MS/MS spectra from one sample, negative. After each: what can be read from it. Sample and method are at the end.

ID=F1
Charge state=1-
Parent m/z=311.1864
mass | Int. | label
223.207 | 100 | C15H27O- (loss of C2O4)
146.967 | 55 | 
55.087 | 43 | 
-> Likely formula C17H28O5 ([M-H]-, ion C17H27O5-). This scan alone may not settle the call. The spectrum may be mixed. Eluted at 25.4 min. CE 30.
Ranked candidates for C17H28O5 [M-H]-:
  11-(2-hydroxy-3,4-dimethyl-5-oxofuran-2-yl)undecanoic acid, CC1=C(C)C(O)(CCCCCCCCCCC(=O)O)OC1=O, p=10%
  COC(C)(C)CCCC(C)CC=C(C(=O)O)C(C)=CC(=O)O, p=8%
  not listed, p=82%

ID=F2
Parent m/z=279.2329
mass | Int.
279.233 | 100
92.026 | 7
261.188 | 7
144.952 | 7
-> Ion formula probably C18H31O2-. This scan alone may not settle the call. Eluted at 25.4 min. CE 30.

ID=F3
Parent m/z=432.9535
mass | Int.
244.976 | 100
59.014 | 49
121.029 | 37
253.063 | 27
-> Likely inorganic or metal-containing ion. This scan alone may not settle the call. Eluted at 25.4 min. CE 30.

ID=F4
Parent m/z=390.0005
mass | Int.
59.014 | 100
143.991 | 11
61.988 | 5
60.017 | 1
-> Likely salt cluster ion: C8H12NO11Na4-. The spectrum may be mixed. Eluted at 25.4 min. CE 30.

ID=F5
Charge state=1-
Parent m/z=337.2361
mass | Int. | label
255.233 | 100 | C16H31O2- (loss of C2H3NaO2)
52.260 | 10 | 
74.141 | 9 | 
297.422 | 8 | 
197.505 | 8 | 
-> Ion formula probably C18H34NaO4-. This ion alone may not settle the call. Eluted at 25.4 min. CE 30.

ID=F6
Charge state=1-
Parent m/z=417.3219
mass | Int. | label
59.014 | 100 | C2H3O2-
54.082 | 16 | 
58.580 | 14 | 
66.125 | 14 | 
276.501 | 13 | 
50.969 | 12 | 
-> Ion formula probably C23H45O6-. Eluted at 25.4 min. CE 30.

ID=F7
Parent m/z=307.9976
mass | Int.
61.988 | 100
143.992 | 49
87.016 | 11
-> Likely salt cluster ion: C6H9NO9Na3-. Eluted at 25.4 min. CE 30.

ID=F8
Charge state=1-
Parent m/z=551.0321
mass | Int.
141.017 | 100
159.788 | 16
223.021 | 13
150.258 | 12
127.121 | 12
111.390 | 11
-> Likely salt cluster ion: C14H21O14Na6-. This scan alone may not settle the call. Eluted at 25.4 min. CE 30.

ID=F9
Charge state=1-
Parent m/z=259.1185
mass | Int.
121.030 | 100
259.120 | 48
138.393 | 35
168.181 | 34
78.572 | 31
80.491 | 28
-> Composition C12H19O6-; not identified further. This scan alone may not settle the call. Eluted at 25.4 min. CE 30.

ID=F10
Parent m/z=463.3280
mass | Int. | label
283.265 | 100 | C18H35O2-
59.014 | 36 | C2H3O2-
143.991 | 14 | 
403.308 | 13 | 
243.039 | 12 | 
-> Ion formula probably C24H47O8-. This ion alone may not settle the call. The spectrum may be mixed. Eluted at 25.5 min. CE 30.

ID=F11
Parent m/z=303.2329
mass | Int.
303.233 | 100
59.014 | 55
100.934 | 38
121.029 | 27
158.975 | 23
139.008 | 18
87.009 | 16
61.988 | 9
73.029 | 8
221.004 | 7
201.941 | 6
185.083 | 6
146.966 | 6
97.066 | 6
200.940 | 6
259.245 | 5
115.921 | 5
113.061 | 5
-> Composition C20H31O2-; not identified further. Eluted at 25.5 min. CE 30.

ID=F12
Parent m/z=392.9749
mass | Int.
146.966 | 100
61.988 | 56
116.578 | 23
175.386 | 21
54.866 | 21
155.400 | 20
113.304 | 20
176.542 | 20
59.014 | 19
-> Likely salt cluster ion: C6H9N2O12Na4-. The spectrum may be mixed. Eluted at 25.5 min. CE 30.

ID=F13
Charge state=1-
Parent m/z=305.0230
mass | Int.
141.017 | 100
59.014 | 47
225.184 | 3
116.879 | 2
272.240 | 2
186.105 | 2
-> Likely salt cluster ion: C8H12O8Na3-. Eluted at 25.5 min. CE 30.

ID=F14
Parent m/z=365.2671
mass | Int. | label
283.264 | 100 | C18H35O2- (loss of C2H3NaO2)
365.267 | 14 | precursor
119.947 | 12 | 
118.970 | 12 | 
59.014 | 7 | C2H3O2-
283.224 | 6 | C15H32NaO3- (loss of C5H6O)
327.956 | 5 | 
275.274 | 4 | 
168.009 | 4 | 
82.964 | 4 | 
-> Ion formula probably C20H38NaO4-. This ion alone may not settle the call. Eluted at 25.5 min. CE 30.

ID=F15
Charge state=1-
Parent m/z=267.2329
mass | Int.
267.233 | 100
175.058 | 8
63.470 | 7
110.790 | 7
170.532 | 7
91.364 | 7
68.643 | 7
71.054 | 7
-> Ion formula probably C17H31O2-. This scan alone may not settle the call. Eluted at 25.5 min. CE 30.

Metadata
Sample origin: Caenorhabditis elegans
Acquired on: Thermo Orbitrap ID-X Tribrid
Preparation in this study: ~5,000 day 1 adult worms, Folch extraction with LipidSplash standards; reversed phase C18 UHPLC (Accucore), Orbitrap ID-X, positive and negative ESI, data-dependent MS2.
This injection: genotype: osm-8(dr170) ptr-23(dr180) double mutant; method: negative mode lipidomics, C18; time: day 1 adult; medium: NGM plates with OP50, 51 mM NaCl; material: whole worms (day 1 adults)
Study: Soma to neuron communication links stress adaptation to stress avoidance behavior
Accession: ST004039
